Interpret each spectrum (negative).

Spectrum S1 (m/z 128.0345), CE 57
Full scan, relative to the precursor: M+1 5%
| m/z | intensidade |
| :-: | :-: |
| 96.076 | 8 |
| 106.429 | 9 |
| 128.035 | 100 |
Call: Ion formula C5H6NO3-; adduct and structure open. This scan alone may not settle the call. Observed at 1.5 min.

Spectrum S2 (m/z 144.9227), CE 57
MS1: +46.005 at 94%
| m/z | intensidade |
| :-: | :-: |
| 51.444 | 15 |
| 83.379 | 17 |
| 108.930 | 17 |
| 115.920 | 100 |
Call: Reads as inorganic or metal-containing ion. This scan alone may not settle the call. Observed at 1.5 min.

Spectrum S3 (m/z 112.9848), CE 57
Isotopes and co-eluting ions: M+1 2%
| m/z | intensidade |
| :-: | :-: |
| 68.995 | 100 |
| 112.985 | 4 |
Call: [M-H]- of C2HF3O2, probably Trifluoroacetic acid, O=C(O)C(F)(F)F. Class: Carboxylic acids and derivatives. This scan alone may not settle the call. Observed at 1.5 min.
Chance of each structure for C2HF3O2 [M-H]-: Trifluoroacetic acid, O=C(O)C(F)(F)F (0.77); none of these (0.23)
Assigned peaks: 68.995: CF3-; 112.985: precursor

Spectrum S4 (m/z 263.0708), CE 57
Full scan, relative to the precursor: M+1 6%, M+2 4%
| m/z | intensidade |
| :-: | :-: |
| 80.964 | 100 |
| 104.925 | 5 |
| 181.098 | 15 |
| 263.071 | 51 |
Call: Best ion formula, uncertain: C9H15N2O5S-. Observed at 1.5 min.
Assigned peaks: 80.964: HO3S-; 181.098: C9H13N2O2-; 263.071: precursor

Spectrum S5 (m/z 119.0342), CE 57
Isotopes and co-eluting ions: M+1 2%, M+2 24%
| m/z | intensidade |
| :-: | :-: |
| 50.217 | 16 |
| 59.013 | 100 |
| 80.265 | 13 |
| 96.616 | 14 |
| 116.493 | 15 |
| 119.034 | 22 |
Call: Ion formula C4H7O4-; adduct and structure open. This scan alone may not settle the call. Observed at 1.5 min.
Assigned peaks: 59.013: C2H3O2-; 119.034: precursor

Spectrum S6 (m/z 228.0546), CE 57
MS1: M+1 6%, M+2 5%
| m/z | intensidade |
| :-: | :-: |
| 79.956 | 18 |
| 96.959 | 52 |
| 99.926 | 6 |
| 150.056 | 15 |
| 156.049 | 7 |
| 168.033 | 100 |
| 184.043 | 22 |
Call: Ion C6H14NO6S-, likely [M+CH3COO]- of C4H11NO4S; structure open. Class: Organic sulfuric acids and derivatives. Observed at 1.5 min.
Chance of each structure for C4H11NO4S [M+CH3COO]-: [2-(dimethylamino)ethoxy]sulfonic acid, CN(C)CCOS(=O)(=O)O (0.10); (2-amino-2-methylpropyl) hydrogen sulfate, CC(C)(N)COS(=O)(=O)O (0.04); 2-(ethylamino)ethyl hydrogen sulfate, CCNCCOS(=O)(=O)O (0.03); none of these (0.83)
Assigned peaks: 96.959: HO4S-; 156.049: C3H10NO6-; 168.033: C4H10NO4S-

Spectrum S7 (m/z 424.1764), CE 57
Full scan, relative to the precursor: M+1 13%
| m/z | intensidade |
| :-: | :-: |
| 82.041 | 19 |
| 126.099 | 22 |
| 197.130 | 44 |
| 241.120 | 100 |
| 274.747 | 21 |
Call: Best ion formula, uncertain: C24H26NO6-. Observed at 1.5 min.
Assigned peaks: 241.120: C16H17O2-

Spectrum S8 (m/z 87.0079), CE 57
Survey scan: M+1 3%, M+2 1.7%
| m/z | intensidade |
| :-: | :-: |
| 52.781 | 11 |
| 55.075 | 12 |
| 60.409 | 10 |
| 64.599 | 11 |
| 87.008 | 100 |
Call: Best ion formula, uncertain: C3H3O3-. Possibly formed in the source. Observed at 1.5 min.

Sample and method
Mass spectrometer: Thermo Q Exactive HF hybrid Orbitrap
Medium: Brain Heart Infusion
Run type: medium control
Dose: 20 µM
Treatment: Rizatriptanbenzoate
Material: bacterial growth medium
Study: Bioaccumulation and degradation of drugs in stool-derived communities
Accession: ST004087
